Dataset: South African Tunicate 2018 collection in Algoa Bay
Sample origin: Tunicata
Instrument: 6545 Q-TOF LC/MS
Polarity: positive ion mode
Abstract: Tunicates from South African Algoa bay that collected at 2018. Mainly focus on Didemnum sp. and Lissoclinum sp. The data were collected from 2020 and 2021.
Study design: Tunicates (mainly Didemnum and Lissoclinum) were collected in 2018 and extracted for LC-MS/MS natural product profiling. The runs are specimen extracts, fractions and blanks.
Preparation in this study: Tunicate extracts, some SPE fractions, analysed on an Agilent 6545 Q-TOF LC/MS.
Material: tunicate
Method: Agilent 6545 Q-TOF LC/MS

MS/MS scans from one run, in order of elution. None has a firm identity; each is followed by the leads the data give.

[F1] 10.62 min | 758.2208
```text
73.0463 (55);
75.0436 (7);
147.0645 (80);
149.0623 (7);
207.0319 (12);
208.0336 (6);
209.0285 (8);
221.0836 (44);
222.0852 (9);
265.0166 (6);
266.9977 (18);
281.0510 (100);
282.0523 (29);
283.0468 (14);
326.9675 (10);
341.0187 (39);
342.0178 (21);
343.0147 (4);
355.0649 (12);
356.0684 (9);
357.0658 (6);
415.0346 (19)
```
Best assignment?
Reads as siloxane background ion.

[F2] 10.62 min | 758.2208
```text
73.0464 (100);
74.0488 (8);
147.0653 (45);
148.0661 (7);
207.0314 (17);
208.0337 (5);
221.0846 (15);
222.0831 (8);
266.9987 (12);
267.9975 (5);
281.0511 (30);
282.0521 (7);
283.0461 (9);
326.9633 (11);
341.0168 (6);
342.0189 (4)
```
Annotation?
Reads as siloxane background ion.

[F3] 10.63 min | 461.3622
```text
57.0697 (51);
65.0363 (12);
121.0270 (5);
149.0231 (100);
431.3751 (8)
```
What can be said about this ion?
C29H49O4+; most likely C29H48O4 as [M+H]+. No structure assigned. Likely class: Benzene and substituted derivatives.
Chance of each structure for C29H48O4 [M+H]+: CC(C)CCCCCCCCCCOC(=O)c1ccccc1C(=O)OCCCCCC(C)C 0.10; CC(C)CCCCCCCCOC(=O)c1ccccc1C(=O)OCCCCCCCC(C)C 0.09; 1-O-decyl 2-O-undecyl benzene-1,2-dicarboxylate, CCCCCCCCCCCOC(=O)c1ccccc1C(=O)OCCCCCCCCCC 0.04; 1-O-decyl 2-O-(9-methyldecyl) benzene-1,2-dicarboxylate, CCCCCCCCCCOC(=O)c1ccccc1C(=O)OCCCCCCCCC(C)C 0.04; none of these 0.73
Peaks: m/z 57.0697 C4H9+; m/z 149.0231 C8H5O3+

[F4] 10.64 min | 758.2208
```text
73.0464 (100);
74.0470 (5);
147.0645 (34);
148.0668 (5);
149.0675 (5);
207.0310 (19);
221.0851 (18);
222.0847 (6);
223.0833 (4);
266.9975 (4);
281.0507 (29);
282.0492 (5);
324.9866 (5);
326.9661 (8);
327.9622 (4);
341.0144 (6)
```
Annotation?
Reads as siloxane background ion.

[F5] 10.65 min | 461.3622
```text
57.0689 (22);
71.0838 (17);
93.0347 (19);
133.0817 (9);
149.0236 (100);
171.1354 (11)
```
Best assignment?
C29H49O4+; most likely C29H48O4 as [M+H]+. No structure assigned. Likely class: Benzene and substituted derivatives.
Chance of each structure for C29H48O4 [M+H]+: 1-O-decyl 2-O-undecyl benzene-1,2-dicarboxylate, CCCCCCCCCCCOC(=O)c1ccccc1C(=O)OCCCCCCCCCC 0.20; CC(C)CCCCCCCCCCOC(=O)c1ccccc1C(=O)OCCCCCC(C)C 0.16; CC(C)CCCCCCCCOC(=O)c1ccccc1C(=O)OCCCCCCCC(C)C 0.09; 1-O-decyl 2-O-(9-methyldecyl) benzene-1,2-dicarboxylate, CCCCCCCCCCOC(=O)c1ccccc1C(=O)OCCCCCCCCC(C)C 0.07; CCCCC(CC)COC(=O)c1ccccc1C(=O)OCCCCCCCCCCC(C)C 0.07; none of these 0.41
Peaks: m/z 57.0689 C4H9+; m/z 149.0236 C8H5O3+

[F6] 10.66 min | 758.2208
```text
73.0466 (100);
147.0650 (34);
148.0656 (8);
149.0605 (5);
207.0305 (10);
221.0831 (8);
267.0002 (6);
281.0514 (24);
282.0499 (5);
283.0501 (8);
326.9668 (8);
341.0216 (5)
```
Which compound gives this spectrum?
Reads as siloxane background ion.

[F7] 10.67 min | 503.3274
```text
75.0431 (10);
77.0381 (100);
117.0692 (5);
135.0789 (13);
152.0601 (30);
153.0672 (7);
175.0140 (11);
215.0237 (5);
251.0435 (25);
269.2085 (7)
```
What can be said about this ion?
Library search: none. Formula: undetermined. Low-mass fragments fit 117.0692 C9H9+, 77.0381 C6H5+.

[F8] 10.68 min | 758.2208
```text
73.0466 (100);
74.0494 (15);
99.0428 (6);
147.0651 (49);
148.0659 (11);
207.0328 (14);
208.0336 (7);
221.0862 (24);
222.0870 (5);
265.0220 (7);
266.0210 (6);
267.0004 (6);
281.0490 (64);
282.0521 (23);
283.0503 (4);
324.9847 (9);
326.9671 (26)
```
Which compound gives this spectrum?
Reads as siloxane background ion.

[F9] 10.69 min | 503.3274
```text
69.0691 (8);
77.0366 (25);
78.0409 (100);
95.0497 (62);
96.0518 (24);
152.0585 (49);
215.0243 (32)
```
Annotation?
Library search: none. Formula: undetermined. Low-mass fragments fit 95.0497 C6H7O+, 69.0691 C5H9+.

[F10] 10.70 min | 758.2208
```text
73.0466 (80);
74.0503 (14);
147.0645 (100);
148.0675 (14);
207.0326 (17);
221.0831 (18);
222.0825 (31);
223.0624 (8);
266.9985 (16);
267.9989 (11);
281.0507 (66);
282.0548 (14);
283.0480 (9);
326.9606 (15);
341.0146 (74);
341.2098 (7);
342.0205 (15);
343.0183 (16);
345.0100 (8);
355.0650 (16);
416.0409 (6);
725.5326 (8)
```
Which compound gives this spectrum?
Reads as siloxane background ion.

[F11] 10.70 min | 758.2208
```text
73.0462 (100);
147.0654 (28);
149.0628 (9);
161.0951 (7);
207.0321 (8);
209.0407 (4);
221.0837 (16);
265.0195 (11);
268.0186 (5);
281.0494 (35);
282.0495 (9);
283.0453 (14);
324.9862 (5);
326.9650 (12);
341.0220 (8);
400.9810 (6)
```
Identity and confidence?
Reads as siloxane background ion.

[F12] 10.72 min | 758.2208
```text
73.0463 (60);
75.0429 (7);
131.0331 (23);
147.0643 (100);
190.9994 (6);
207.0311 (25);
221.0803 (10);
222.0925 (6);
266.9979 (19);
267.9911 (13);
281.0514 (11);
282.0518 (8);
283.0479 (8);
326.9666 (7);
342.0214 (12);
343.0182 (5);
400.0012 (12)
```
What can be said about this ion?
Reads as siloxane background ion.

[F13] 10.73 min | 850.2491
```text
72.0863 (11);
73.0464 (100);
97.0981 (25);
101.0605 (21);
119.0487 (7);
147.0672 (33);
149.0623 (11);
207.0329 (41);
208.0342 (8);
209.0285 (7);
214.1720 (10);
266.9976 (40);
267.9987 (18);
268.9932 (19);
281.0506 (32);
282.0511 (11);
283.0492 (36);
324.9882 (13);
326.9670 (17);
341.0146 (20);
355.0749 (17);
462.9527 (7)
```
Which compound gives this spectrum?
Reads as siloxane background ion.

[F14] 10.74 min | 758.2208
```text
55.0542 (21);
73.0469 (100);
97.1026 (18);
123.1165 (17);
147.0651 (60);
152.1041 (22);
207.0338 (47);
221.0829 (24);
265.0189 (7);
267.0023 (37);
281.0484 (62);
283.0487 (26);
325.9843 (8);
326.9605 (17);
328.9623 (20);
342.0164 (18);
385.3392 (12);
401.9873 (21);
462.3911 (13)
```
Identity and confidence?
Reads as siloxane background ion.

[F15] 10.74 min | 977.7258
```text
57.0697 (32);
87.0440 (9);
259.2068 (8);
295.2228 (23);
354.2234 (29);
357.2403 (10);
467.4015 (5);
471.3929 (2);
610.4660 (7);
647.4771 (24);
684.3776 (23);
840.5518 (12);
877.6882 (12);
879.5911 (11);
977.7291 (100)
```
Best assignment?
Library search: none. Formula: undetermined. Low-mass fragments fit 87.0440 C4H7O2+, 57.0697 C4H9+.
